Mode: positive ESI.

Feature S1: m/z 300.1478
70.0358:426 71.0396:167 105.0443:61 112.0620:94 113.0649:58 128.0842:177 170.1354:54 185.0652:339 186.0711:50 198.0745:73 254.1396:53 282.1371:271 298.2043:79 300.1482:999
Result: Neutral losses: H2O to 282.1371. Low-mass fragments fit 105.0443 C6H5N2+. Elutes at 3.1 min.

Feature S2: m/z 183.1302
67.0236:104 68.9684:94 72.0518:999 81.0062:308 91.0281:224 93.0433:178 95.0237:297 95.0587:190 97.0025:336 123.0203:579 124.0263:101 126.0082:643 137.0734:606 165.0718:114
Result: No annotation. Elutes at 3.2 min.

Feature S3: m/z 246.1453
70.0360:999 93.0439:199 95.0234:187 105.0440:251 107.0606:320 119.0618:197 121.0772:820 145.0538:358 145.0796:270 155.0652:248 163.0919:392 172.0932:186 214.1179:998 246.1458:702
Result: Neutral losses: CH4O to 214.1179. Elutes at 3.0 min.

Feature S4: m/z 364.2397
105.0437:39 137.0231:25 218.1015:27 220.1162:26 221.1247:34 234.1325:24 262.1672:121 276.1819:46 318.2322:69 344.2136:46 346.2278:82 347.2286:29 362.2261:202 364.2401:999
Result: Neutral losses: H2O to 346.2278, CH2O2 to 318.2322. Elutes at 3.6 min.

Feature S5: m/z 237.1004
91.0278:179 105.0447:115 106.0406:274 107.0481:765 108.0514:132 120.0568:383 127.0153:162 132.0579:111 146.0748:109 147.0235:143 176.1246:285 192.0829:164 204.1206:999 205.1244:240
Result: Low-mass fragments fit 105.0447 C6H5N2+. Elutes at 3.0 min.

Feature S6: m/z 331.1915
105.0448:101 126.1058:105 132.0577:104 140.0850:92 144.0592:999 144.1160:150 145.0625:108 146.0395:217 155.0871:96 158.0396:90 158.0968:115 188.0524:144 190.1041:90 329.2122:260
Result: Low-mass fragments fit 158.0968 C11H12N+, 105.0448 C6H5N2+. Elutes at 3.5 min.

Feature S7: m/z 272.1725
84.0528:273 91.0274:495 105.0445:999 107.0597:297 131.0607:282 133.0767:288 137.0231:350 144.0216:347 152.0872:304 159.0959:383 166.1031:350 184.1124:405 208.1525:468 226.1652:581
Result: Neutral losses: CH2O2 to 226.1652. Low-mass fragments fit 107.0597 C6H7N2+, 105.0445 C6H5N2+. Elutes at 3.6 min.

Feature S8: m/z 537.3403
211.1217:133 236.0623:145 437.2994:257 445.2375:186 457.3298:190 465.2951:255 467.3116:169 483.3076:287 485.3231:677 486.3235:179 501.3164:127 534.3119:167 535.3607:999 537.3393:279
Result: Neutral losses: 2 H2O to 501.3164, 3 H2O to 483.3076. Elutes at 3.7 min.

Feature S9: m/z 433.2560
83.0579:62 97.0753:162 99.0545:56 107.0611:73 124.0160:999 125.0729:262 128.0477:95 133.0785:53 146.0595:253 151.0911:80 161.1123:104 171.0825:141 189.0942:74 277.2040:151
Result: Low-mass fragments fit 99.0545 C4H7N2O+, 97.0753 C5H9N2+. Elutes at 3.5 min.

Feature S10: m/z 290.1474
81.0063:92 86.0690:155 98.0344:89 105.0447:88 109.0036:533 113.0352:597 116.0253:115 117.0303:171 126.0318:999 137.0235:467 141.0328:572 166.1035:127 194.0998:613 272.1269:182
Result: Low-mass fragments fit 105.0447 C6H5N2+, 98.0344 C3H4N3O+. Elutes at 3.1 min.

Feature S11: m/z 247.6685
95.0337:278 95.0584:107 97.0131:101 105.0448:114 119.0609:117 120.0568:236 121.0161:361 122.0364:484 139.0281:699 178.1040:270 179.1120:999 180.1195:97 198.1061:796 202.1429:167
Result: Unknown. Elutes at 3.8 min.

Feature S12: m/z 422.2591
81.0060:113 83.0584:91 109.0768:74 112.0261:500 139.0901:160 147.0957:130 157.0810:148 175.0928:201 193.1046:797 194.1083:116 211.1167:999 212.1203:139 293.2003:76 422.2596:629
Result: Low-mass fragments fit 109.0768 C6H9N2+. Elutes at 3.7 min.

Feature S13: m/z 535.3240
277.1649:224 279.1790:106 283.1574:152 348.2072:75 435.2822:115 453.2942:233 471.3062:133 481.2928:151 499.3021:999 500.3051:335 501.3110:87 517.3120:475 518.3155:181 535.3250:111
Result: Neutral losses: H2O to 517.3120, 2 H2O to 499.3021, 3 H2O to 481.2928, CH2O2 + H2O to 471.3062. Elutes at 3.6 min.

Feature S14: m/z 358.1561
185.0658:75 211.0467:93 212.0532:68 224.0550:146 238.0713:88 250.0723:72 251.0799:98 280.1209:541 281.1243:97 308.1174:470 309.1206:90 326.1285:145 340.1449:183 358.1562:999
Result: Neutral losses: H2O to 340.1449, CH4O to 326.1285. Elutes at 3.5 min.

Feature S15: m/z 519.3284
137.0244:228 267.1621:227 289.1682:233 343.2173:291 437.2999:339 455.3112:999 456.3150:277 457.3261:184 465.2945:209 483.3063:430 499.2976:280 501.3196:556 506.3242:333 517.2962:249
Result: Neutral losses: 2 H2O to 483.3063, 3 H2O to 465.2945, CH2O2 + H2O to 455.3112. Elutes at 3.5 min.

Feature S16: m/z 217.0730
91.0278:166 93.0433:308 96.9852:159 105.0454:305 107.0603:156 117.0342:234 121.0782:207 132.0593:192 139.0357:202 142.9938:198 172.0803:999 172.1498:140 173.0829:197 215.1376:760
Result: Low-mass fragments fit 107.0603 C6H7N2+. Elutes at 3.2 min.

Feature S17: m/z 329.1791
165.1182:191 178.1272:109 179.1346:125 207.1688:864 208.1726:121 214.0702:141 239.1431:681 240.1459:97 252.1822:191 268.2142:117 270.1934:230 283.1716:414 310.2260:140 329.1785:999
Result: No confident match or formula. Elutes at 3.1 min.

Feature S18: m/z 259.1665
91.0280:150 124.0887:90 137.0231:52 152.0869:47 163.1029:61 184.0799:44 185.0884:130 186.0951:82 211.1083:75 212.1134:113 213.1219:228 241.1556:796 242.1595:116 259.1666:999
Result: Neutral losses: H2O to 241.1556. Ranked ion formulas (unconfirmed): C12H23N2O4+, score 0.77. Top candidate: [M+H]+ of C12H22N2O4. If C12H23N2O4+: fragments: 241.1556 C12H21N2O3+, 211.1083 C10H15N2O3+, 137.0231 C7H5O3+. Elutes at 3.0 min.

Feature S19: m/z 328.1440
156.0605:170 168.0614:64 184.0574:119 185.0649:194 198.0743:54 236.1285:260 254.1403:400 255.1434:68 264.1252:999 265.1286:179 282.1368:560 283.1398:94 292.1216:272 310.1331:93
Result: Neutral losses: 2 H2O to 292.1216, CH2O2 to 282.1368. Elutes at 3.3 min.

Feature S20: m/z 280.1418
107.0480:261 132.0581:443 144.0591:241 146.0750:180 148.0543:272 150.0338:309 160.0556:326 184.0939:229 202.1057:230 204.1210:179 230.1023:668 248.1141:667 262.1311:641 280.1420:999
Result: Neutral losses: H2O to 262.1311, CH4O to 248.1141. Elutes at 3.1 min.

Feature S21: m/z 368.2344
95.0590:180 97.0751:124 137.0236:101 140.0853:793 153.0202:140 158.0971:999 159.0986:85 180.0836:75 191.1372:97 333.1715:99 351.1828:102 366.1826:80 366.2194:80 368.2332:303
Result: Low-mass fragments fit 158.0971 C11H12N+. Elutes at 3.0 min.

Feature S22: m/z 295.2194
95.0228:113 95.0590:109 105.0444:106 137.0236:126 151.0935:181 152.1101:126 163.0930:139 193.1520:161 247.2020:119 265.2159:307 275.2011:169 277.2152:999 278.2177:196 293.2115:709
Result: Unassigned. Elutes at 3.5 min.

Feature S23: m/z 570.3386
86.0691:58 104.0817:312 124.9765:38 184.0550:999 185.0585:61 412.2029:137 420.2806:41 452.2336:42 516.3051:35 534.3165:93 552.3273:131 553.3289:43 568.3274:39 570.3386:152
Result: Neutral losses: H2O to 552.3273. Low-mass fragments fit 104.0817 C3H10N3O+. Elutes at 3.4 min.

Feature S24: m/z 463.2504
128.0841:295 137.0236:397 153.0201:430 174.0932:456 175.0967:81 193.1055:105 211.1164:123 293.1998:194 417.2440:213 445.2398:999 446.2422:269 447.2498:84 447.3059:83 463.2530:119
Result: Neutral losses: H2O to 445.2398, CH2O2 to 417.2440. Elutes at 3.8 min.

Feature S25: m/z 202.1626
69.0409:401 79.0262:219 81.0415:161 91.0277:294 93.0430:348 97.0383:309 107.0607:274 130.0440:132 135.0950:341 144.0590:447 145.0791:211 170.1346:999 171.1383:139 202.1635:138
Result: Unassigned. Elutes at 3.2 min.

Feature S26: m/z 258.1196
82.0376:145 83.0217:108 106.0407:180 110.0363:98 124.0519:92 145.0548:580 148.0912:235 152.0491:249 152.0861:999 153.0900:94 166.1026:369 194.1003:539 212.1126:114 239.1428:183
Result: Neutral losses: CH2O2 to 212.1126. Elutes at 3.2 min.

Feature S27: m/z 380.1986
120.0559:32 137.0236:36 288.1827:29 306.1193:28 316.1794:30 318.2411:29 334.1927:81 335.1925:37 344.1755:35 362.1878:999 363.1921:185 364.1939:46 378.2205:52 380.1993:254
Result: Best ion formula, uncertain: C22H26N3O3+. (p = 0.59). Elutes at 3.2 min.
Annotated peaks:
334.1927 = C21H24N3O+ (loss of CH2O2)
362.1878 = C22H24N3O2+ (loss of H2O)
380.1993 = C22H26N3O3+ (precursor)

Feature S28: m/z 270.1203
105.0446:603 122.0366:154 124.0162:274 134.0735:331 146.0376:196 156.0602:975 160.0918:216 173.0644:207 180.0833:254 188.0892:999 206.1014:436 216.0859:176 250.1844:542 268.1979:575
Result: Low-mass fragments fit 105.0446 C6H5N2+. Elutes at 3.1 min.

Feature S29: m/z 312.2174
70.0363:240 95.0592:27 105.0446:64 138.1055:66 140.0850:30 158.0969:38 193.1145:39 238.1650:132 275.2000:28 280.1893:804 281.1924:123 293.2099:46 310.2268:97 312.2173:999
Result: Best ion formula, uncertain: C17H30NO4+. (p = 0.57). Elutes at 3.3 min.
Annotated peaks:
158.0969 = C11H12N+
280.1893 = C16H26NO3+ (loss of CH4O)
312.2173 = C17H30NO4+ (precursor)
Possible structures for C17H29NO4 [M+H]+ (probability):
COCCN(CCOC)C(=O)C12CCC(C)(C(=O)C1)C2(C)C 0.21
something else 0.79

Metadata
Study organism: Several mushrooms species
Mass spectrometer: impact HD
Setting: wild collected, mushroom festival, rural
Material: mushroom fruiting body tissue
Extract: methanol
Project: Mount Pisgah Mushrooms 2019 Samples
Keywords: Mushrooms, Mount Pisgah
